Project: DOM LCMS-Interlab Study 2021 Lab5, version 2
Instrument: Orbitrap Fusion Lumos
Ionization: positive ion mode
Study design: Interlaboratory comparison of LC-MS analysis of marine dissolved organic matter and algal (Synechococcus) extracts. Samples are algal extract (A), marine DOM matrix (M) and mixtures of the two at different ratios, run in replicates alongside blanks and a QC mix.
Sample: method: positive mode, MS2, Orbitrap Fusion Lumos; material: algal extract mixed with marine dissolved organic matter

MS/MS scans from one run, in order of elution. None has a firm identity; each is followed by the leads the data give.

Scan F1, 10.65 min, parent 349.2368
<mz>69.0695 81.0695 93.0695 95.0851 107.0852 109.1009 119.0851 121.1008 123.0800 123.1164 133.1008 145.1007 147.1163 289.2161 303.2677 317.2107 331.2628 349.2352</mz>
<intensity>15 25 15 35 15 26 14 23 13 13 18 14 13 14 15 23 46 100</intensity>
<ion>"C5H9+" "C6H9+" "C7H9+" "C7H11+" "C8H11+" "C8H13+" "C9H11+" "C9H13+" "C8H11O+" "C9H15+" "C10H13+" "C11H13+" "C11H15+" "C19H29O2+ (C2H4O2 lost)" "" "C20H29O3+ (CH4O lost)" "" "precursor"</ion>
Which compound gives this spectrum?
Best ion formula, uncertain: C21H33O4+.

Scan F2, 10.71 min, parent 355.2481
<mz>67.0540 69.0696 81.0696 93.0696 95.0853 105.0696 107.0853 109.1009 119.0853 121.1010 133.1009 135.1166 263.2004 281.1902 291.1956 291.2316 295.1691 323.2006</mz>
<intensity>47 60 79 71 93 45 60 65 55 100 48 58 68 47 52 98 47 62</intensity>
<ion>"C5H7+" "C5H9+" "C6H9+" "C7H9+" "C7H11+" "C8H9+" "C8H11+" "C8H13+" "C9H11+" "C9H13+" "C10H13+" "C10H15+" "C17H27O2+ (C3H8O3 lost)" "" "C18H27O3+ (C2H8O2 lost)" "C19H31O2+ (CH2O2 + H2O lost)" "" ""</ion>
Identity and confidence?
Likely formula C20H34O5 ([M+H]+, ion C20H35O5+). A better scan would help confirm this.

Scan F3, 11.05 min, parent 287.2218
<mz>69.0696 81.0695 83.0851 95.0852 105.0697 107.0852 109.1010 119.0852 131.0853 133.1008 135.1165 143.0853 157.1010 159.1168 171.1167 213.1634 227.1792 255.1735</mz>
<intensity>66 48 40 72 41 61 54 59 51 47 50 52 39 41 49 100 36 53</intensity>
<ion>"C5H9+" "C6H9+" "C6H11+" "C7H11+ (C9H20O4 lost)" "C8H9+ (C8H22O4 lost)" "C8H11+ (C8H20O4 lost)" "C8H13+ (C8H18O4 lost)" "C9H11+ (C7H20O4 lost)" "C10H11+ (C6H20O4 lost)" "C10H13+ (C6H18O4 lost)" "C10H15+ (C6H16O4 lost)" "C11H11+ (C5H20O4 lost)" "C12H13+ (C4H18O4 lost)" "" "C13H15+ (C3H16O4 lost)" "" "" ""</ion>
What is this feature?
Likely formula C16H30O4 ([M+H]+, ion C16H31O4+).

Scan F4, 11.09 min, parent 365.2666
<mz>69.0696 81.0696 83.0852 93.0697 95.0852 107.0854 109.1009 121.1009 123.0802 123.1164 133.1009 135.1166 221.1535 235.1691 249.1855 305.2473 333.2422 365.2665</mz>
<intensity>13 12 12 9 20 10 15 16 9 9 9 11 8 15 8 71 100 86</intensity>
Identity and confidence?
Low-mass fragments fit 135.1166 C10H15+, 133.1009 C10H13+, 123.1164 C9H15+, 123.0802 C8H11O+, 121.1009 C9H13+, 109.1009 C8H13+, 107.0854 C8H11+, 95.0852 C7H11+, 93.0697 C7H9+, 83.0852 C6H11+, 81.0696 C6H9+, 69.0696 C5H9+. Formula: undetermined. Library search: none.

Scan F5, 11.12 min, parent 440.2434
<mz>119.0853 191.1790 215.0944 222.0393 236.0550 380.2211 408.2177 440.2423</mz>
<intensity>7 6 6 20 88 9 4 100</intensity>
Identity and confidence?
Mass differences fit C2H4O2 to 380.2211. Formula candidates: C26H34NO5+ 0.74. Under C26H34NO5+: main product ions: 380.2211 C24H30NO3+, 236.0550 C11H10NO5+, 222.0393 C10H8NO5+, 191.1790 C14H23+, 119.0853 C9H11+. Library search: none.

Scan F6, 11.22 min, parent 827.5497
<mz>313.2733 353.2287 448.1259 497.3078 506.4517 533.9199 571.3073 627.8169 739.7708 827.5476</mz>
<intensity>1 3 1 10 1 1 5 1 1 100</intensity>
<ion>"C19H37O3+" "C18H34NaO5+" "" "C25H46NaO8+" "" "" "C27H48NaO11+" "" "" "precursor"</ion>
What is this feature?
Best ion formula, uncertain: C43H80NaO13+.

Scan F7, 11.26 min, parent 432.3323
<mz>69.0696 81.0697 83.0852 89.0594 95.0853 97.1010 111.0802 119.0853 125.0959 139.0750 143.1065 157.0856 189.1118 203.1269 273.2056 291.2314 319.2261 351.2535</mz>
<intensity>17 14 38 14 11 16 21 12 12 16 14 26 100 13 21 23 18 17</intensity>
<ion>"C5H9+" "C6H9+" "C6H11+" "" "C7H11+" "C7H13+" "C7H11O+" "C9H11+" "C8H13O+" "C8H11O2+" "C8H15O2+" "C8H13O3+" "C9H17O4+" "C10H19O4+" "C15H29O4+ (C8H17NO2 lost)" "" "C20H31O3+ (C3H15NO3 lost)" ""</ion>
What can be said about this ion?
Likely formula C23H42O6 ([M+NH4]+, ion C23H46NO6+).

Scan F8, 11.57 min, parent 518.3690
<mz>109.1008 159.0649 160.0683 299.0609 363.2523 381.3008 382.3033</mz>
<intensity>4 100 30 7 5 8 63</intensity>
<ion>"C8H13+" "C7H11O4+" "" "" "" "" ""</ion>
What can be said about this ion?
[M+NH4]+ of C27H48O8; a weak lead is 2,3-diacetyloxypropyl 12-acetyloxyoctadecanoate, CCCCCCC(CCCCCCCCCCC(=O)OCC(COC(C)=O)OC(C)=O)OC(C)=O or something close to it. A better scan would help confirm this.
Structure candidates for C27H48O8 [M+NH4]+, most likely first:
2,3-diacetyloxypropyl 12-acetyloxyoctadecanoate, CCCCCCC(CCCCCCCCCCC(=O)OCC(COC(C)=O)OC(C)=O)OC(C)=O, p=0.35
1,3-diacetyloxypropan-2-yl 12-acetyloxyoctadecanoate, CCCCCCC(CCCCCCCCCCC(=O)OC(COC(C)=O)COC(C)=O)OC(C)=O, p=0.06
2,3-diacetyloxypropyl 10-acetyloxyoctadecanoate, CCCCCCCCC(CCCCCCCCC(=O)OCC(COC(C)=O)OC(C)=O)OC(C)=O, p=0.03
none of these, p=0.56

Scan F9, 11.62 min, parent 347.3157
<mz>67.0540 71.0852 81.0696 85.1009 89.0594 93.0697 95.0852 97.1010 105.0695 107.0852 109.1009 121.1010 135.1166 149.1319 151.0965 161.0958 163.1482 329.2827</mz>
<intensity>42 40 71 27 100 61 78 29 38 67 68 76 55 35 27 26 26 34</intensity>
<ion>"C5H7+" "C5H11+" "C6H9+" "C6H13+" "" "C7H9+" "C7H11+" "C7H13+" "C8H9+" "C8H11+" "C8H13+" "C9H13+" "C10H15+" "C11H17+ (C9H26O4 lost)" "C6H15O4+ (C14H28 lost)" "" "C12H19+ (C8H24O4 lost)" ""</ion>
What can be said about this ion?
Likely formula C20H42O4 ([M+H]+, ion C20H43O4+). A better scan would help confirm this.

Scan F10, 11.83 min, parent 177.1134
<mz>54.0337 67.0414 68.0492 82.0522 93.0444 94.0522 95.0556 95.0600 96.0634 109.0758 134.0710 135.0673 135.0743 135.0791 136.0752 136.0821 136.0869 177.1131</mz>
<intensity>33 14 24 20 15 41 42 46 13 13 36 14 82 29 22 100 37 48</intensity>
<ion>"C3H4N+ (C6H9N3 lost)" "" "C4H6N+ (C5H7N3 lost)" "" "C5H5N2+ (C4H8N2 lost)" "C5H6N2+•" "" "C5H7N2+ (C4H6N2 lost)" "" "C6H9N2+ (C3H4N2 lost)" "C7H8N3+ (C2H5N lost)" "" "" "C7H9N3+•" "" "" "C7H10N3+ (C2H3N lost)" "precursor"</ion>
Annotation?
Best ion formula, uncertain: C9H13N4+.

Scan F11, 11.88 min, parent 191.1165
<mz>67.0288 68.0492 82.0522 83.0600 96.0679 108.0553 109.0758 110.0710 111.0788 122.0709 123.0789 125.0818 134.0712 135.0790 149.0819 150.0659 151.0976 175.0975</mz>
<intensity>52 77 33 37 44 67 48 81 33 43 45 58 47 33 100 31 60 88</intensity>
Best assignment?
Low-mass fragments fit 151.0976 C7H11N4+, 149.0819 C7H9N4+, 134.0712 C7H8N3+, 125.0818 C5H9N4+, 122.0709 C6H8N3+, 109.0758 C6H9N2+, 83.0600 C4H7N2+, 68.0492 C4H6N+, 67.0288 C3H3N2+. Formula: undetermined. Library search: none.

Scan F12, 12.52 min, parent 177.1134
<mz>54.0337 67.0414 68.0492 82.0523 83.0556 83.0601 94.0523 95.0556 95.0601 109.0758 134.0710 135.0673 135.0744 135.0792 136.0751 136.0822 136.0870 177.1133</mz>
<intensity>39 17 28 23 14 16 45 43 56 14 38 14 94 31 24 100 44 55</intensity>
<ion>"C3H4N+ (C6H9N3 lost)" "" "C4H6N+ (C5H7N3 lost)" "" "" "C4H7N2+ (C5H6N2 lost)" "C5H6N2+•" "" "C5H7N2+ (C4H6N2 lost)" "C6H9N2+ (C3H4N2 lost)" "C7H8N3+ (C2H5N lost)" "" "" "C7H9N3+•" "" "" "C7H10N3+ (C2H3N lost)" "precursor"</ion>
Annotation?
Best ion formula, uncertain: C9H13N4+.

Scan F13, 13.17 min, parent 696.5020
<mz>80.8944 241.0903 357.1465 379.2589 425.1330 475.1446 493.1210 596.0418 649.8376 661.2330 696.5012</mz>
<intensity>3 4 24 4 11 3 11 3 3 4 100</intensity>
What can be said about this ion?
Ion formula C37H71NNaO9+; adduct and structure open. Another ion of the same compound would help confirm this.

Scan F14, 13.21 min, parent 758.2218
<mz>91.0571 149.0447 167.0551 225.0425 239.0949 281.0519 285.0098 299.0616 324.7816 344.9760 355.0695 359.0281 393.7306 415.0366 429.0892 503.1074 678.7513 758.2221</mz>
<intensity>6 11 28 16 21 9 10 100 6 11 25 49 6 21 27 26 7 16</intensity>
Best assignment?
Likely siloxane background ion.

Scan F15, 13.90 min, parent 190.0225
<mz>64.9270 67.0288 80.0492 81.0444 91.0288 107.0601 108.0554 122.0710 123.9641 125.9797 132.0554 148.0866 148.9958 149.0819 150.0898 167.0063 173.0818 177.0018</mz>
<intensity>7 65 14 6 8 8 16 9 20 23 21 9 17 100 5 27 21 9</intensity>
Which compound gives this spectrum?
Low-mass fragments fit 91.0288 C5H3N2+, 81.0444 C4H5N2+, 67.0288 C3H3N2+. Formula: undetermined. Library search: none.
